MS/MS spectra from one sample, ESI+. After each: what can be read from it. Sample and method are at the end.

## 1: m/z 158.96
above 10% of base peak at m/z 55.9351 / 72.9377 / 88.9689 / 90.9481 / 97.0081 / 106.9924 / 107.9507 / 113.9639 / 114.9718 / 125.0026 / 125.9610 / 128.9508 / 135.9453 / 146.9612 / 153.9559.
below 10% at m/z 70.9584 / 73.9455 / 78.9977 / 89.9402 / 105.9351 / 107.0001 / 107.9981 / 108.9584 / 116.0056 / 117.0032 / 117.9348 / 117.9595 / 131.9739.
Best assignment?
Likely inorganic or metal-containing ion. (p = 0.80). Retention 1.0 min.

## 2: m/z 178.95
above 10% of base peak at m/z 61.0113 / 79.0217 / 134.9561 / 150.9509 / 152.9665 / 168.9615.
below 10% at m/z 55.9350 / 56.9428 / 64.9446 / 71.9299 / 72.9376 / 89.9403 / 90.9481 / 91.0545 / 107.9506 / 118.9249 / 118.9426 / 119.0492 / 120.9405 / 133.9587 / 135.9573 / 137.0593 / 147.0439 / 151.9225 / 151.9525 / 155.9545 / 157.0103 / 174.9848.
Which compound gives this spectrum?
Likely inorganic or metal-containing ion. (p = 0.80). Retention 1.0 min.

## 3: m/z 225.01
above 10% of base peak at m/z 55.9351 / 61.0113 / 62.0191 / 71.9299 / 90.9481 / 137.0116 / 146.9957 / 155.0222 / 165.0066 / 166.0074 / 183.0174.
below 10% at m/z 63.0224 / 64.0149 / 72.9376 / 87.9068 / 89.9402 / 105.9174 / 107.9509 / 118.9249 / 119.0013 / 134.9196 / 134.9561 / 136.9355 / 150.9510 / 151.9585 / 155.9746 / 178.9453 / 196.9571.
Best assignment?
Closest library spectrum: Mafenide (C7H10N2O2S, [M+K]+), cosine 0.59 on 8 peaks; too weak to name it. Retention 1.0 min.

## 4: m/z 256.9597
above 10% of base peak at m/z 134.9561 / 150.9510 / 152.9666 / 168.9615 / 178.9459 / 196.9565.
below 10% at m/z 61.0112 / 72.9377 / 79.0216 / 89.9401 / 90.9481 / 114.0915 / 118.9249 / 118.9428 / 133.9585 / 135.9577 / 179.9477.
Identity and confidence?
Likely inorganic or metal-containing ion. (p = 0.80). Retention 1.0 min.

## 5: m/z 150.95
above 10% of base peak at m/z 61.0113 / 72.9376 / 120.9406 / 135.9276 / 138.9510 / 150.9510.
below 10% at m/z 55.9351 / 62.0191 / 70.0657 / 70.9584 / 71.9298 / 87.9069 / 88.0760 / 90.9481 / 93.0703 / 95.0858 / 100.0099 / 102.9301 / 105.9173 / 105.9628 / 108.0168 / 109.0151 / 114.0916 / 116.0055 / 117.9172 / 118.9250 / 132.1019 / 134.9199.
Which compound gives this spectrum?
Likely inorganic or metal-containing ion. (p = 0.80). Retention 1.0 min.

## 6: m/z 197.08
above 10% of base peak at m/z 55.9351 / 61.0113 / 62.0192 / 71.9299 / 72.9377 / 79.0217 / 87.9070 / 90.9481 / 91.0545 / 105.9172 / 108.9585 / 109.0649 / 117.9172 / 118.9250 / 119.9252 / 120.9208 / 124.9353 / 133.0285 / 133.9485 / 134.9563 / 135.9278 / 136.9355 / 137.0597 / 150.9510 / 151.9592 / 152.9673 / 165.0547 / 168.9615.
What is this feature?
By mass alone: 109.0649 C7H9O+, 91.0545 C7H7+. Commonly read as 91.0545 (benzyl or tropylium), though other structures fit. Retention 1.0 min.

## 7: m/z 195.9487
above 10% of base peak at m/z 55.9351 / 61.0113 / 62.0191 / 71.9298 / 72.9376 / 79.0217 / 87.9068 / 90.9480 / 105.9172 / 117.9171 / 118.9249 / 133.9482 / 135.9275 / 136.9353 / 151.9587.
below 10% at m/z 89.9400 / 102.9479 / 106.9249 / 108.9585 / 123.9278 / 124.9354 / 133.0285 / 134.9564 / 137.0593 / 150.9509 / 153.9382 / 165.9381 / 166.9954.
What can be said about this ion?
Likely inorganic or metal-containing ion. (p = 0.80). Retention 1.0 min.

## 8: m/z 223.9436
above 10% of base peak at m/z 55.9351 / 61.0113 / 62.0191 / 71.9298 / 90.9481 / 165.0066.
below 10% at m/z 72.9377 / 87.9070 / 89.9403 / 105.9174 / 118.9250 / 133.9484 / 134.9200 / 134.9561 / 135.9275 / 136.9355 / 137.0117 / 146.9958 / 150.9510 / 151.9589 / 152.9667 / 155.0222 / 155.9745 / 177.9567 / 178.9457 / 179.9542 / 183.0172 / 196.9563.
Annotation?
Likely inorganic or metal-containing ion. (p = 0.80). Retention 1.0 min.

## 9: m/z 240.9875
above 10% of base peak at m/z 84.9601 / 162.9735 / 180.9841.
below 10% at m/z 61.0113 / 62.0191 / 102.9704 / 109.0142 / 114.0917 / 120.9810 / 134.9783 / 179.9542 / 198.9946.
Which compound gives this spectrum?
Likely inorganic or metal-containing ion. This scan alone may not settle the call. (p = 0.78). Retention 1.0 min.

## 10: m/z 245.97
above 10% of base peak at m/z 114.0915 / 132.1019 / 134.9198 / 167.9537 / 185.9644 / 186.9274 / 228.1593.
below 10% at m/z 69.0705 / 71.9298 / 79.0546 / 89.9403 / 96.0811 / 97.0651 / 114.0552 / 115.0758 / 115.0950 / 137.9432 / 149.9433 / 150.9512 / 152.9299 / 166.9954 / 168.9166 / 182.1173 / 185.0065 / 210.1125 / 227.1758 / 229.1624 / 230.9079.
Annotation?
Likely inorganic or metal-containing ion. This scan alone may not settle the call. (p = 0.78). Retention 1.0 min.

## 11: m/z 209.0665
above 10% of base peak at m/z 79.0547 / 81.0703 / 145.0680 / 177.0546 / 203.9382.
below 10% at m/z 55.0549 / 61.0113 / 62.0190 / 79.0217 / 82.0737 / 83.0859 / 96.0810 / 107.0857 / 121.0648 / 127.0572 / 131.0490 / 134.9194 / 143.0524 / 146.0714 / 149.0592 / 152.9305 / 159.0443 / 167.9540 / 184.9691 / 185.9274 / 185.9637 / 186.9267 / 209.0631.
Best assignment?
Not annotated. Retention 1.0 min.

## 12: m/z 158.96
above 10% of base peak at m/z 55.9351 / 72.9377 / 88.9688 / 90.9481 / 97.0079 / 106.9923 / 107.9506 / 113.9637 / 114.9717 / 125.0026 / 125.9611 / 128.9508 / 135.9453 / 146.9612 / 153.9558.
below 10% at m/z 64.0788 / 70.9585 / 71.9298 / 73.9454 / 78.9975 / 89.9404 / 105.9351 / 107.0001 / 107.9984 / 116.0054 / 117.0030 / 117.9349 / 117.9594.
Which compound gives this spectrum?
Likely inorganic or metal-containing ion. (p = 0.80). Retention 1.1 min.

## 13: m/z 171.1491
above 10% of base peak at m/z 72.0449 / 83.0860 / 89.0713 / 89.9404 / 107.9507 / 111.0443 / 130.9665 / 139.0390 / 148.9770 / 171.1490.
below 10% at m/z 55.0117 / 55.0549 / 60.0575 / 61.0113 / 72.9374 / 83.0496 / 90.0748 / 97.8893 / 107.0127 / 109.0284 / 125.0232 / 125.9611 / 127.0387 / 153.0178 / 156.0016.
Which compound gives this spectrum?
By mass alone: 89.0713 C3H9N2O+, 83.0860 C6H11+, 72.0449 C3H6NO+, 55.0549 C4H7+. Retention 1.1 min.

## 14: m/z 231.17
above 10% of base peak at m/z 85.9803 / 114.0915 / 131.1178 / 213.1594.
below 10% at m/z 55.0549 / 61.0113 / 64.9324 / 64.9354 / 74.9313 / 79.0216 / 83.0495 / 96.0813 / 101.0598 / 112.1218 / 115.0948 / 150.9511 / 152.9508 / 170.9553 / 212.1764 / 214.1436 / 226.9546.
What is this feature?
By mass alone: 114.0915 C6H12NO+. Retention 1.1 min.

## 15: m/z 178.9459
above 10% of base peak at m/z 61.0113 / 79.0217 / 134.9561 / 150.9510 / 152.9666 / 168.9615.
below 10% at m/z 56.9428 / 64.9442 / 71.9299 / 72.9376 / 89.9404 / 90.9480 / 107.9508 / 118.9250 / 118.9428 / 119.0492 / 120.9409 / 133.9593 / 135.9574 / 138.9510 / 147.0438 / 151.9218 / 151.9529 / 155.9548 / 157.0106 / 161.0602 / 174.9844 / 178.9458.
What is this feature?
Likely inorganic or metal-containing ion. (p = 0.80). Retention 1.1 min.

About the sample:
Species: Euphorbiaceae
Mass spectrometer: Q-Exactive Plus
Preparation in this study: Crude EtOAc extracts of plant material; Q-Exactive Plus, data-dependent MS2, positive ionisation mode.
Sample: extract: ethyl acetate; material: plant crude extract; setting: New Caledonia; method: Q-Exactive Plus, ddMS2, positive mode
Title: New Caledonian Euphorbiaceae part1
Tags: euphorbiaceae, new-caledonia
